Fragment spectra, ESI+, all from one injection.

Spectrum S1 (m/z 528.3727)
59.049|0.27 "C3H7O+"
77.059|0.04 "C3H9O2+"
117.054|1.00 "C5H9O3+"
117.090|0.03
135.064|0.03
175.095|0.03
Ion C25H54NO10+, likely [M+NH4]+ of C25H50O10; structure open. (p = 0.88). RT = 733 s

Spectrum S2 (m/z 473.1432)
133.028|0.04 "C8H5O2+"
149.023|1.00 "C8H5O3+"
175.039|0.15 "C10H7O3+"
193.049|0.67 "C10H9O4+"
219.065|0.05 "C12H11O4+"
237.076|0.03
263.091|0.05 "C14H15O5+"
341.065|0.79 "C18H13O7+"
343.081|0.03
359.076|0.51 "C18H15O8+"
385.091|0.98 "C20H17O8+"
429.117|0.47 "C22H21O9+"
473.143|0.16 "precursor"
[M+H]+ of C24H24O10; a weak lead is O=C1OCCOCCOC(=O)c2cccc(c2)C(=O)OCCOCCOC(=O)c2cccc1c2 or something close to it. (p = 0.52). RT = 715 s.
Chance of each structure for C24H24O10 [M+H]+: O=C1OCCOCCOC(=O)c2ccc(cc2)C(=O)OCCOCCOC(=O)c2ccc1cc2 0.30; O=C1OCCOCCOC(=O)c2cccc(c2)C(=O)OCCOCCOC(=O)c2cccc1c2 0.10; O=C1OCCOCCOC(=O)c2ccccc2C(=O)OCCOCCOC(=O)c2ccccc21 0.05; not listed 0.55

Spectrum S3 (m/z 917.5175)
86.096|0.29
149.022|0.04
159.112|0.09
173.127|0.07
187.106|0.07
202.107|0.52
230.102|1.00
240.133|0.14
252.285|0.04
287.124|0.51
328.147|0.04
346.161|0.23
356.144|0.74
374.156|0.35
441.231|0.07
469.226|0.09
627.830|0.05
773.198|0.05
Low-mass fragments fit 159.112 C7H15N2O2+, 86.096 C5H12N+. RT = 737 s

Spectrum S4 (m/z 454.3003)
59.049|0.39 "C3H7O+"
85.065|0.03
97.064|0.03
101.059|0.02
103.075|0.19 "C5H11O2+"
115.075|0.14 "C6H11O2+"
117.091|0.03
131.070|1.00 "C6H11O3+"
Tentative composition C21H44NO9+. (p = 0.64). RT = 727 s

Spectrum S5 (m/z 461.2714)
389.251|1.00 "C18H38NaO7+"
390.254|0.17
461.272|0.55 "precursor"
Ion C21H42NaO9+, likely [M+Na]+ of C21H42O9; structure open. (p = 0.78). RT = 698 s.
Chance of each structure for C21H42O9 [M+Na]+: CC(O)COC(C)COC(C)COC(C)COC(C)COC(C)COCCC(=O)O 0.24; CC(O)COC(C)COC(C)COC(C)COC(C)COC(C)COC(C)C(=O)O (in silico) 0.11; not listed 0.65

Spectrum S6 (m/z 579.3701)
129.052|0.02 "C4H10NaO3+"
130.107|0.01
155.049|0.01 "C11H7O+"
199.075|0.01 "C13H11O2+"
213.090|0.01 "C14H13O2+"
227.052|0.10
255.064|0.04
273.075|0.03
325.125|0.04
375.140|0.02
579.370|1.00 "precursor"
Ion C27H56NaO11+, likely [M+Na]+ of C27H56O11; structure open. This ion alone may not settle the call. (p = 0.90). RT = 723 s

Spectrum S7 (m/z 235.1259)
121.101|0.08 "C9H13+"
147.117|0.02
149.023|0.07
151.032|1.00 "C7H7N2S+"
175.148|0.03
217.159|0.05
235.126|0.73 "precursor"
Ion C13H19N2S+, likely [M+H]+ of C13H18N2S; structure open. (p = 0.89). RT = 737 s

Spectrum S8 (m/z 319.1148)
107.085|0.04 "C8H11+"
121.100|0.04 "C9H13+"
125.095|0.06 "C8H13O+"
139.073|0.04 "C6H12NaO2+"
151.075|0.04 "C9H11O2+"
157.101|0.05 "C12H13+"
171.116|0.04 "C13H15+"
173.095|0.04 "C12H13O+"
189.126|0.03 "C13H17O+"
213.128|0.04
233.151|0.05
259.130|0.51
259.168|0.04
261.146|0.05
273.146|0.04
278.176|0.03
301.177|0.04
319.114|1.00 "precursor"
Tentative composition C15H20NaO6+. (p = 0.82). RT = 740 s.
Chance of each structure for C15H20O6 [M+Na]+: Deoxynivalenol, CC1=CC2OC3C(O)CC(C)(C34CO4)C2(CO)C(O)C1=O 0.21; CC1=C(O)C(=O)C2(CO)C(C1)OC1C(O)CC2(C)C12CO2 0.07; not listed 0.72

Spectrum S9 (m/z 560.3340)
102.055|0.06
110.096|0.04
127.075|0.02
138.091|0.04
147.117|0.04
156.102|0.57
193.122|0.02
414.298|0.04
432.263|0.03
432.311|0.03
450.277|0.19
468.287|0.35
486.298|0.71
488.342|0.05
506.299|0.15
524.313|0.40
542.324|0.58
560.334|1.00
Candidate ion formulas, none certain: C28H51NO8P+ (95% of fragment height); C33H47NNaO5+ (95% of fragment height). The first would be C28H50NO8P as [M+H]+. If C28H51NO8P+: fragments: 542.324 C28H49NO7P+, 524.313 C28H47NO6P+, 486.298 C25H45NO6P+, 468.287 C25H43NO5P+, 450.277 C25H41NO4P+, 432.311 C26H42NO4+, 156.102 C8H14NO2+, 147.117 C11H15+, 138.091 C8H12NO+, 110.096 C7H12N+, 102.055 C4H8NO2+. Mass differences fit H2O to 542.324, 2 H2O to 524.313. RT = 694 s

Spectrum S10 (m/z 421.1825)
50.034|0.01
99.043|0.01 "C5H7O2+"
149.023|0.07 "C8H5O3+"
151.075|0.02 "C9H11O2+"
193.049|0.12 "C10H9O4+"
238.739|0.01
251.261|0.01
256.980|0.01
275.909|0.01
305.099|0.31 "C14H18NaO6+"
390.026|0.02
421.182|1.00 "precursor"
Ion C20H30NaO8+, likely [M+Na]+ of C20H30O8; structure open. (p = 0.83). RT = 721 s.
Chance of each structure for C20H30O8 [M+Na]+: bis[2-(2-ethoxyethoxy)ethyl] benzene-1,2-dicarboxylate, CCOCCOCCOC(=O)c1ccccc1C(=O)OCCOCCOCC 0.23; bis[2-(2-ethoxyethoxy)ethyl] benzene-1,3-dicarboxylate, CCOCCOCCOC(=O)c1cccc(C(=O)OCCOCCOCC)c1 0.06; bis[2-(2-ethoxyethoxy)ethyl] benzene-1,4-dicarboxylate, CCOCCOCCOC(=O)c1ccc(C(=O)OCCOCCOCC)cc1 0.05; bis[1-(1-ethoxyethoxy)ethyl] benzene-1,4-dicarboxylate, CCOC(C)OC(C)OC(=O)c1ccc(C(=O)OC(C)OC(C)OCC)cc1 0.04; CC(O)COCC(C)OC(=O)c1ccc(C(=O)OC(C)COCC(C)O)cc1 0.04; not listed 0.58

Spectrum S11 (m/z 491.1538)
149.023|0.91 "C8H5O3+"
175.039|0.04
193.049|1.00 "C10H9O4+"
227.052|0.08
255.086|0.05 "C12H15O6+"
281.102|0.69 "C14H17O6+"
325.126|0.02
341.065|0.36 "C18H13O7+"
359.076|0.15 "C18H15O8+"
385.092|0.36 "C20H17O8+"
429.117|0.28 "C22H21O9+"
473.144|0.10 "C24H25O10+"
[M+H]+ of C24H26O11; a weak lead is O=C(OCCO)c1ccc(C(=O)OCCOC(=O)c2ccc(C(=O)OCCOCCO)cc2)cc1 or something close to it. (p = 0.52). RT = 714 s.
Chance of each structure for C24H26O11 [M+H]+: O=C(OCCO)c1ccc(C(=O)OCCOC(=O)c2ccc(C(=O)OCCOCCO)cc2)cc1 0.24; not listed 0.76

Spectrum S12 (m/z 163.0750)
105.033|1.00 "C7H5O+"
163.075|0.45 "precursor"
Ion C10H11O2+, likely [M+H]+ of C10H10O2; structure open. (p = 0.89). RT = 685 s.
Chance of each structure for C10H10O2 [M+H]+: 3-methyl-2,4-benzodioxepine, CC1OC=c2ccccc2=CO1 0.30; Allyl benzoate, C=CCOC(=O)c1ccccc1 0.13; Benzoylacetone, CC(=O)CC(=O)c1ccccc1 0.07; not listed 0.50

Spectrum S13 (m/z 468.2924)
171.099|0.12 "C7H16NaO3+"
214.105|0.40 "C8H17NNaO4+"
215.108|0.02
277.177|1.00 "C15H26NaO3+"
278.181|0.11
468.293|0.02 "precursor"
Tentative composition C23H43NNaO7+. (p = 0.71). RT = 710 s

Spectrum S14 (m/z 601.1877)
50.065|0.01
107.084|0.01
110.047|0.01
193.048|0.03 "C10H9O4+"
199.176|0.01
225.039|0.01 "C10H9O6+"
243.071|0.01 "C7H15O9+"
259.210|0.01
277.068|0.04 "C12H14NaO6+"
306.289|0.01
332.858|0.01
347.109|0.08 "C16H20NaO7+"
370.357|0.02
513.137|0.10
514.136|0.02
532.921|0.01
601.188|1.00 "precursor"
Ion C28H34NaO13+, likely [M+Na]+ of C28H34O13; structure open. This scan alone may not settle the call. (p = 0.90). RT = 730 s.
Chance of each structure for C28H34O13 [M+Na]+: O=C(OCCOCCO)c1ccccc1C(=O)OCCOCCOC(=O)c1ccccc1C(=O)OCCOCCO 0.20; O=C(OCCOCCO)c1ccc(C(=O)OCCOCCOC(=O)c2ccc(C(=O)OCCOCCO)cc2)cc1 (in silico) 0.12; O=C(OCCOCCO)c1cccc(C(=O)OCCOCCOC(=O)c2cccc(C(=O)OCCOCCO)c2)c1 (in silico) 0.03; not listed 0.65

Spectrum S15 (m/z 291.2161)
57.033|1.00 "C3H5O+"
59.049|0.43 "C3H7O+"
69.070|0.06 "C5H9+"
72.044|0.04
79.054|0.04 "C6H7+"
81.070|0.19 "C6H9+"
97.064|0.17 "C6H9O+"
99.080|0.25 "C6H11O+"
100.076|0.19
115.075|0.47 "C6H11O2+"
117.091|0.07 "C6H13O2+"
147.117|0.04 "C11H15+"
157.122|0.19 "C9H17O2+"
158.978|0.26
171.117|0.05
187.010|0.29
227.082|0.07
273.185|0.05
[M+H]+ of C15H30O5; a weak lead is C=CCOCC(C)OCC(C)OCC(C)OCC(C)O or something close to it. (p = 0.50). RT = 700 s.
Chance of each structure for C15H30O5 [M+H]+: C=CCOCC(C)OCC(C)OCC(C)OCC(C)O 0.40; 2-[2-[2-(2-prop-2-enoxypropoxy)propoxy]propoxy]propan-1-ol, C=CCOC(C)COC(C)COC(C)COC(C)CO 0.18; not listed 0.42

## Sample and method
Source given for the study: environmental samples
Acquired on: Q Exactive
Preparation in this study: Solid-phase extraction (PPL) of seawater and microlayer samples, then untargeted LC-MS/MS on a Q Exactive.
Setting: seaspray mesocosm
Extract: solid-phase extraction (PPL)
Material: filter
Study: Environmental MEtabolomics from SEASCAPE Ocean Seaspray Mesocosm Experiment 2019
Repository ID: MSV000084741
